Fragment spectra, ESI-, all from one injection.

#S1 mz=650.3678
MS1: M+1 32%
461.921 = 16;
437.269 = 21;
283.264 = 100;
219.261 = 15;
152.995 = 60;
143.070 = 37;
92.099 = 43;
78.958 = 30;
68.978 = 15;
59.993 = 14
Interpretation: Ion formula C31H57NO11P-; adduct and structure open. RT 2.5 min. Energy setting: 32.5.

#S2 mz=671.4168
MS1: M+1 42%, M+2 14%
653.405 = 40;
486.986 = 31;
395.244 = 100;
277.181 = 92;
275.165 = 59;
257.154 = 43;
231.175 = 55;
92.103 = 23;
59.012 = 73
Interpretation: Tentative composition C39H59O9-. RT 2.5 min. Energy setting: 32.5.

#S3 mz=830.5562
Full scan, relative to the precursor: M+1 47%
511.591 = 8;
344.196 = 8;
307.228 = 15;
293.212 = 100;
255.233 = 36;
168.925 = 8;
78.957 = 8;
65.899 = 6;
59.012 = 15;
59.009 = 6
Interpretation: Tentative composition C44H81NO11P-. RT 3.0 min. Energy setting: 32.5.

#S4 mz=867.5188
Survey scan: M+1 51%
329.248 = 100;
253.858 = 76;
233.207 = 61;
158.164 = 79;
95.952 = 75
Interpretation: Tentative composition C48H77NaO10P-. Another ion of the same compound would help confirm this. Some main peaks are unassigned, so the spectrum may be mixed. RT 3.1 min. Energy setting: 32.5.

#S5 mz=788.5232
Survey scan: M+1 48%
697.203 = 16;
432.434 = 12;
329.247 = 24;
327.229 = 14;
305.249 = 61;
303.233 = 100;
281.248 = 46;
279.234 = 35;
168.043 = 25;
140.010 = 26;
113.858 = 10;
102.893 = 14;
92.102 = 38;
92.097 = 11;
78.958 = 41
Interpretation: Tentative composition C43H76NNaO8P-. Another ion of the same compound would help confirm this. RT 3.3 min. Energy setting: 32.5.

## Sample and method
Species: Homo sapiens
Instrument: Thermo Q Exactive Orbitrap
Method: lipidomics, negative mode
Material: cultured CD34+-derived reticulocytes
Extract: MeOH:MeCN:H2O (5:3:2)
Study: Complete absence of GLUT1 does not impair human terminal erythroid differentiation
